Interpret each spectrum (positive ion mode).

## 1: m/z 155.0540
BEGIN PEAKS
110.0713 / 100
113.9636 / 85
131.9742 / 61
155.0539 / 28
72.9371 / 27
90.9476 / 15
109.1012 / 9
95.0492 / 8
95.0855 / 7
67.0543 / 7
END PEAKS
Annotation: Ion formula probably C3H8N4NaO2+. This scan alone may not settle the call. Much of the strong signal is not assigned to this ion. It comes off at 18 s.

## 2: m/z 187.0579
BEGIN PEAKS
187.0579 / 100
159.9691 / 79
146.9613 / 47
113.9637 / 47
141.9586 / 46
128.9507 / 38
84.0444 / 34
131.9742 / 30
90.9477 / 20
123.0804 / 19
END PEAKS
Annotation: Low-mass fragments fit 84.0444 C4H6NO+. Possible markers: 84.0444 (glutamate or glutamine fragment). It comes off at 23 s.

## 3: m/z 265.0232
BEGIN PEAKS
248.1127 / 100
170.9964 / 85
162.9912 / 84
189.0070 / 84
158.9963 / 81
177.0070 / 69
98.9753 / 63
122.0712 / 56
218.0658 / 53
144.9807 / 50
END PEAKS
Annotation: Likely calcium adduct ion: CaC7H13O8+. This scan alone may not settle the call. It comes off at 18 s.

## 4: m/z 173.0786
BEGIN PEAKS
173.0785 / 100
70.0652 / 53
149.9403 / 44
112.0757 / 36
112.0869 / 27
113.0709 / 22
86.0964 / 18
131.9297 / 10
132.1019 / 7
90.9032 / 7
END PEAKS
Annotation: Low-mass fragments fit 113.0709 C5H9N2O+, 112.0869 C5H10N3+, 70.0652 C4H8N+. Possible markers: 70.0652 (proline immonium). It comes off at 22 s.

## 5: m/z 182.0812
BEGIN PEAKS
136.0756 / 100 C8H10NO+ tyrosine immonium
165.0545 / 58 C9H9O3+ (loss of NH3)
182.0808 / 39 precursor
123.0440 / 38 C7H7O2+ (loss of C2H5NO)
113.9636 / 21
147.0440 / 18 C9H7O2+ (loss of H2O + NH3)
119.0491 / 15 C8H7O+ (loss of CH5NO2)
131.9742 / 14
112.9667 / 14
87.0440 / 12 C4H7O2+ (loss of C5H5NO)
END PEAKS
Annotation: [M+H]+ of C9H11NO3, probably Tyrosine, NC(Cc1ccc(O)cc1)C(=O)O. It comes off at 16 s.
Candidates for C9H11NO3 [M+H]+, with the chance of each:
Tyrosine, NC(Cc1ccc(O)cc1)C(=O)O 76%
something else 24%

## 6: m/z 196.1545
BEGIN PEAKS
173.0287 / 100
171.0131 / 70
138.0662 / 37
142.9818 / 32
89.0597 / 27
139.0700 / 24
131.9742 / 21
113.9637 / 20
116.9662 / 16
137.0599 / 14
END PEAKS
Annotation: The ion is C8H22NO4+. This scan alone may not settle the call. It comes off at 22 s.

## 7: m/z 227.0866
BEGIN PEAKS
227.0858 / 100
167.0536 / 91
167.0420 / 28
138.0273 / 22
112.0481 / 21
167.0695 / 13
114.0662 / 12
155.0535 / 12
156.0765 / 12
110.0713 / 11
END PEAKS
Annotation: Reads as siloxane background ion. This scan alone may not settle the call. It comes off at 17 s.

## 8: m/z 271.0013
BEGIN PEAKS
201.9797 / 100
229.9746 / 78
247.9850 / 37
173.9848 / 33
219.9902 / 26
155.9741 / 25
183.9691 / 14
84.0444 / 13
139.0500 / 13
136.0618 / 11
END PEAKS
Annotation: No confident match or formula. It comes off at 22 s.

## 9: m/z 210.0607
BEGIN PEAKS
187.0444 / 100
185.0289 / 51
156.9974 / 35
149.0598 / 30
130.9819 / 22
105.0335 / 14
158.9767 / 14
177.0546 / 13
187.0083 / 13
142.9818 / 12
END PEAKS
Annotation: Ion C6H12NO7+, likely [M+NH4]+ of C6H8O7; structure open. Much of the strong signal is not assigned to this ion. It comes off at 23 s.

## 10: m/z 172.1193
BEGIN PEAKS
70.0652 / 100 C4H8N+
112.0868 / 83 C5H10N3+ (loss of CH4N2O)
128.0229 / 36
172.1192 / 35 precursor
149.9403 / 31
119.0176 / 21
110.0124 / 13
131.9297 / 10
137.0283 / 8
89.0709 / 8 C3H9N2O+ (loss of C3H5N3)
END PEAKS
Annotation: Ion C6H14N5O+, likely [M+H]+ of C6H13N5O; structure open. This scan alone may not settle the call. It comes off at 18 s.

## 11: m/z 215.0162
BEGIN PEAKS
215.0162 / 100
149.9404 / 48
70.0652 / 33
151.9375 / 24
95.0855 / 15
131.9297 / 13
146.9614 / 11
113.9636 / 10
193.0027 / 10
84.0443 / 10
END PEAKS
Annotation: Unassigned. It comes off at 20 s.

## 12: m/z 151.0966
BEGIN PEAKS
89.0597 / 100 C4H9O2+ (loss of C2H6O2)
128.0189 / 17
122.0192 / 10
132.1019 / 9
99.0033 / 9
123.0804 / 8
95.0855 / 6
100.0242 / 6
119.0177 / 6
105.0699 / 5
END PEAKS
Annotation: [M+H]+ of C6H14O4; best candidate, uncertain: Triethylene glycol, OCCOCCOCCO. It comes off at 21 s.
Candidates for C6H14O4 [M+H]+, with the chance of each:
Triethylene glycol, OCCOCCOCCO 69%
something else 31%

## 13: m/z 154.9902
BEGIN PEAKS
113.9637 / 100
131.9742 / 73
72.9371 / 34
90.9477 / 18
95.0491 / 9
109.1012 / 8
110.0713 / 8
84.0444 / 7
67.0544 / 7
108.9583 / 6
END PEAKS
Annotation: Reads as inorganic or metal-containing ion. It comes off at 20 s.

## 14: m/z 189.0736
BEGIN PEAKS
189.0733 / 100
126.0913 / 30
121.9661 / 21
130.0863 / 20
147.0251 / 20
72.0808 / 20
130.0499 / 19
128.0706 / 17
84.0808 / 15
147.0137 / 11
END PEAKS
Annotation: Low-mass fragments fit 130.0499 C5H8NO3+, 84.0808 C5H10N+. Possible markers: 84.0808 (lysine or pipecolate immonium). It comes off at 16 s.

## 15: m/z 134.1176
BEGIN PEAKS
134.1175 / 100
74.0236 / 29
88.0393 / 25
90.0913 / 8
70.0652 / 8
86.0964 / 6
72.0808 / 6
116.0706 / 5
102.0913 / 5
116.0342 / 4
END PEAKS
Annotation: Ion formula probably C6H16NO2+. It comes off at 17 s.

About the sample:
MS platform: Q Exactive
Preparation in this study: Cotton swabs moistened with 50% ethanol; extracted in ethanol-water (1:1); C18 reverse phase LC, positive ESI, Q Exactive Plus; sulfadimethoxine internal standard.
Run type: pooled QC
Method: C18 positive ESI Q Exactive Plus
Project: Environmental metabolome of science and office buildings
